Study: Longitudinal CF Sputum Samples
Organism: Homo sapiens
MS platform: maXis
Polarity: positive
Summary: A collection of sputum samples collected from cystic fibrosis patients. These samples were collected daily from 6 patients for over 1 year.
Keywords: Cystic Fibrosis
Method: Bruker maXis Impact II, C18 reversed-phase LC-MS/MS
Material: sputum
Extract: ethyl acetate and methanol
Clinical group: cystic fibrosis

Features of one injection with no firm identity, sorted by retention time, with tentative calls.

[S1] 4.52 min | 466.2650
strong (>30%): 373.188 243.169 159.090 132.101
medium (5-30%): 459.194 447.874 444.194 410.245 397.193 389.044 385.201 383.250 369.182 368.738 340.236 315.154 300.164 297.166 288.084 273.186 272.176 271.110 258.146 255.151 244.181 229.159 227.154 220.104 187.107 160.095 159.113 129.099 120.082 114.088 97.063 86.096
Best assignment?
Low-mass fragments fit 86.096 C5H12N+. Commonly read as 86.096 (leucine or isoleucine immonium), though other structures fit.

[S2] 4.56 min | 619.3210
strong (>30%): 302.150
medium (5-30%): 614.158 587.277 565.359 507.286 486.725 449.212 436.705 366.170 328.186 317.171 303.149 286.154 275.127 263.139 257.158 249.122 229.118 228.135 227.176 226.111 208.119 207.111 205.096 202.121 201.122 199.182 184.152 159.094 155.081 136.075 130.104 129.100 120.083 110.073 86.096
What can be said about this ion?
Low-mass fragments fit 136.075 C8H10NO+, 86.096 C5H12N+.

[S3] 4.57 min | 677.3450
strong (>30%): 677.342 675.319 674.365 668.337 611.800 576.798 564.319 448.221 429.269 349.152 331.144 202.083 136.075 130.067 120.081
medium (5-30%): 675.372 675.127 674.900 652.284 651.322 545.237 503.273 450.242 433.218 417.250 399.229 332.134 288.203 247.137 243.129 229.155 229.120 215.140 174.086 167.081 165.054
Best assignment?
Low-mass fragments fit 174.086 C6H12N3O3+, 167.081 C8H11N2O2+, 120.081 C8H10N+. Commonly read as 120.081 (phenylalanine immonium), though other structures fit.

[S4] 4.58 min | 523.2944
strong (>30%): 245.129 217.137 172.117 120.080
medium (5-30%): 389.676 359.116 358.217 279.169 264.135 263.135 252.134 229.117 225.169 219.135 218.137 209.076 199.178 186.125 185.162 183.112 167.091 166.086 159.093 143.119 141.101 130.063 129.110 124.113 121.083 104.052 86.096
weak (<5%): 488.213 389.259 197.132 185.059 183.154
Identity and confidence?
Ion C26H43N4O5S+, likely [M+H]+ of C26H42N4O5S; structure open. A better scan would help confirm this.
Assigned peaks: 86.096 C5H12N+ | 120.080 C8H10N+ | 141.101 C7H13N2O+ | 166.086 C9H12NO2+ | 183.112 C9H15N2O2+ | 197.132 C15H17+ | 217.137 C10H21N2OS+ | 229.117 C10H17N2O4+ | 252.134 C12H18N3O3+ | 263.135 C9H19N4O5+ | 279.169 C15H23N2O3+ | 358.217 C25H28NO+

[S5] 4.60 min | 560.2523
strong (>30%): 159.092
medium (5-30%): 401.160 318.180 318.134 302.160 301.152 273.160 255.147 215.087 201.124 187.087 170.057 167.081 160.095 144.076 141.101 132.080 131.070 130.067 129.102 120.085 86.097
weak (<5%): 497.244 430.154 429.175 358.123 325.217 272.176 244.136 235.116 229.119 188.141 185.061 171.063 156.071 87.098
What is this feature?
Best ion formula, uncertain: C27H38N5O6S+.
Assigned peaks: 120.085 C5H14NS+ | 129.102 C6H13N2O+ | 131.070 C6H11O3+ | 132.080 C9H10N+ | 144.076 C5H10N3O2+ | 159.092 C10H11N2+ | 167.081 C8H11N2O2+ | 170.057 C8H10O4+• | 215.087 C14H15S+ | 273.160 C16H21N2O2+ | 301.152 C9H25N4O5S+ | 318.180 C17H24N3O3+ | 430.154 C20H24N5O4S+

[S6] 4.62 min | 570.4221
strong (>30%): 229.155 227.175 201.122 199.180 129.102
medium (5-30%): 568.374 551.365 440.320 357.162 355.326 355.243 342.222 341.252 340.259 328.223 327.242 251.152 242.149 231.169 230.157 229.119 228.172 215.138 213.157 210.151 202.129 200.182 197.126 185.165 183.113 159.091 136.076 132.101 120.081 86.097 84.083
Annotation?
Best ion formula, uncertain: C29H56N5O6+. A better scan would help confirm this.
Candidates for C29H55N5O6 [M+H]+, with the chance of each: CC(C)CC(N)C(=O)NC(C(=O)NC(CC(C)C)C(=O)NC(CC(C)C)C(=O)NC(CC(C)C)C(=O)O)C(C)C (0.09) | CCC(C)C(N)C(=O)NC(C(=O)NC(C(=O)NC(C(=O)NC(C(=O)O)C(C)C)C(C)CC)C(C)CC)C(C)CC (0.05) | CCC(C)C(N)C(=O)NC(C(=O)NC(C(=O)NC(C(=O)NC(C(=O)O)C(C)CC)C(C)CC)C(C)CC)C(C)C (0.04) | CCC(C)C(NC(=O)C(N)CC(C)C)C(=O)NC(C(=O)NC(C(=O)NC(C(=O)O)C(C)C)C(C)CC)C(C)CC (in silico) (0.03) | not listed (0.79)
Assigned peaks: 86.097 C5H12N+ | 120.081 C8H10N+ | 129.102 C6H13N2O+ | 132.101 C6H14NO2+ | 136.076 C8H10NO+ | 159.091 C10H11N2+ | 183.113 C9H15N2O2+ | 185.165 C10H21N2O+ | 199.180 C11H23N2O+ | 202.129 C7H16N5O2+ | 215.138 C10H19N2O3+ | 227.175 C12H23N2O2+ | 229.119 C10H17N2O4+ | 231.169 C11H23N2O3+ | 242.149 C11H20N3O3+ | 328.223 C16H30N3O4+ | 340.259 C18H34N3O3+ | 341.252 C17H33N4O3+

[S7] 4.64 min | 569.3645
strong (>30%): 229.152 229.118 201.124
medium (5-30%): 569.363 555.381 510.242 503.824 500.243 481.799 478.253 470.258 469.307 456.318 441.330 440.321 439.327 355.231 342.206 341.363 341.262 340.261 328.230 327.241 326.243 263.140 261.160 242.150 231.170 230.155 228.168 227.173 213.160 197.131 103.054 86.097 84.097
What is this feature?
Best ion formula, uncertain: C27H49N6O7+. A better scan would help confirm this.
Assigned peaks: 103.054 C8H7+ | 197.131 C15H17+ | 213.160 C11H21N2O2+ | 231.170 C11H23N2O3+ | 242.150 C11H20N3O3+ | 261.160 C15H21N2O2+ | 326.243 C17H32N3O3+ | 341.363 C20H45N4+ | 439.327 C23H43N4O4+ | 440.321 C22H42N5O4+ | 456.318 C22H42N5O5+ | 470.258 C21H36N5O7+ (loss of C6H13N) | 569.363 precursor

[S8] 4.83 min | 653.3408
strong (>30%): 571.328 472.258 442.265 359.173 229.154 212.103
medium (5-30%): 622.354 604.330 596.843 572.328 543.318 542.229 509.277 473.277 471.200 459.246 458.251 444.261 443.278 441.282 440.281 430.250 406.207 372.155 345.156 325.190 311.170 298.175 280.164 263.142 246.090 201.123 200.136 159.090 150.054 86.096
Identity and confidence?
Losses from the precursor: C6H12O6 to 473.277. Low-mass fragments fit 86.096 C5H12N+. Commonly read as 86.096 (leucine or isoleucine immonium), though other structures fit.

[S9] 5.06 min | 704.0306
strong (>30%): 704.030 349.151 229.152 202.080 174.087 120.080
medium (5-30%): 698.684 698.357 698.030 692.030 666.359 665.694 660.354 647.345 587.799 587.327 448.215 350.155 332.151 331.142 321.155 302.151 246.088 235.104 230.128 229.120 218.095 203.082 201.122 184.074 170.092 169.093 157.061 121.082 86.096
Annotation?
Low-mass fragments fit 170.092 C7H12N3O2+, 157.061 C6H9N2O3+, 120.080 C8H10N+, 86.096 C5H12N+. Commonly read as 120.080 (phenylalanine immonium), though other structures fit.

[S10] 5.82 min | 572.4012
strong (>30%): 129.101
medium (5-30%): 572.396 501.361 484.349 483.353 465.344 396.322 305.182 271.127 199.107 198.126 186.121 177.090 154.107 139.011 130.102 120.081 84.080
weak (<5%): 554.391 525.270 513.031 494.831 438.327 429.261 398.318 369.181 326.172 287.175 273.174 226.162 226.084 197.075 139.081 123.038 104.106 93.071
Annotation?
Best ion formula, uncertain: C28H54N5O7+.
Assigned peaks: 84.080 C5H10N+ | 104.106 C5H14NO+ | 120.081 C8H10N+ | 129.101 C6H13N2O+ | 177.090 C11H13O2+ | 199.107 C9H15N2O3+ | 287.175 C17H23N2O2+ | 305.182 C12H25N4O5+ | 396.322 C22H42N3O3+ | 438.327 C19H44N5O6+ | 465.344 C25H45N4O4+ | 483.353 C25H47N4O5+ (loss of C3H7NO2) | 484.349 C24H46N5O5+ (loss of C4H8O2) | 501.361 C25H49N4O6+ (loss of C3H5NO) | 554.391 C28H52N5O6+ (loss of H2O) | 572.396 precursor

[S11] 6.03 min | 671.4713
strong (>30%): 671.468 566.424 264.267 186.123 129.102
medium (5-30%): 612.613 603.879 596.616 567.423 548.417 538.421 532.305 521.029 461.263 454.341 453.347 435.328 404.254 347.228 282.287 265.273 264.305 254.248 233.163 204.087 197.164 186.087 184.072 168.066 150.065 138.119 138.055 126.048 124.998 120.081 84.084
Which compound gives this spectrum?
Best ion formula, uncertain: C33H63N6O8+. A better scan would help confirm this.
Assigned peaks: 120.081 C8H10N+ | 124.998 C4HN2O3+ | 129.102 C6H13N2O+ | 138.055 C7H8NO2+ | 184.072 C9H12O4+• | 186.087 C7H12N3O3+ | 186.123 C8H16N3O2+ | 197.164 C11H21N2O+ | 204.087 C9H10N5O+ | 254.248 C16H32NO+ | 264.267 C18H34N+ | 347.228 C15H31N4O5+ | 435.328 C19H43N6O5+ | 538.421 C30H56N3O5+ | 548.417 C30H54N5O4+ | 567.423 C29H55N6O5+ | 671.468 precursor

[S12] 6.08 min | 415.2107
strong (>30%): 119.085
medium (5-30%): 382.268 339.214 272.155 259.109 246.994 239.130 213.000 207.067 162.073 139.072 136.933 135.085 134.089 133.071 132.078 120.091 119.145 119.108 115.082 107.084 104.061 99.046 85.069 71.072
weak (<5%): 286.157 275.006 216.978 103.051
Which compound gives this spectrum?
Ion C24H31O6+, likely [M+H]+ of C24H30O6; structure open.
Candidates, with the chance of each: Dimethyldibenzylidene sorbitol, Cc1ccc(C2OC3COC(c4ccc(C)c(C)c4)OC3C(C(O)CO)O2)cc1C as [M+H]+ (0.06) | Schizandrin, COc1cc2c(c(OC)c1OC)-c1c(cc(OC)c(OC)c1OC)CC(C)(O)C(C)C2 as [M+H-H2O]+ (0.05) | CCc1ccc(C2OC3COC(c4ccc(CC)cc4)OC3C(C(O)CO)O2)cc1 as [M+H]+ (0.03) | not listed (0.86)
Assigned peaks: 119.085 C9H11+

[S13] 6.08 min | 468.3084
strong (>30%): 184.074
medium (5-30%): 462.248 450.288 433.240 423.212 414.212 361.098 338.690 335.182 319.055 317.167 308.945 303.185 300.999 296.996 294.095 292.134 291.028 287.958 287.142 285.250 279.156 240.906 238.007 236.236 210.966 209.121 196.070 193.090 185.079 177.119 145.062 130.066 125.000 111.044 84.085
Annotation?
Best ion formula, uncertain: C22H47NO7P+.

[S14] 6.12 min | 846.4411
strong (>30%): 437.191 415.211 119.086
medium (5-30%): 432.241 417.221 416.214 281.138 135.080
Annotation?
Best ion formula, uncertain: C48H64NO12+. This ion alone may not settle the call.
Assigned peaks: 119.086 C9H11+ | 135.080 C9H11O+ | 281.138 C15H21O5+ | 415.211 C24H31O6+ | 417.221 C31H29O+ | 432.241 C17H38NO11+

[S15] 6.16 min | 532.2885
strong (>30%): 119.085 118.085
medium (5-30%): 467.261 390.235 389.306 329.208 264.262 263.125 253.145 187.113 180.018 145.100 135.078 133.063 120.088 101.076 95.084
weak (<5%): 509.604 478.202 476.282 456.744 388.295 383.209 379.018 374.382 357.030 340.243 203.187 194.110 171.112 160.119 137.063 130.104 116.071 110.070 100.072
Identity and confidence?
Low-mass fragments fit 145.100 C11H13+, 119.085 C9H11+.
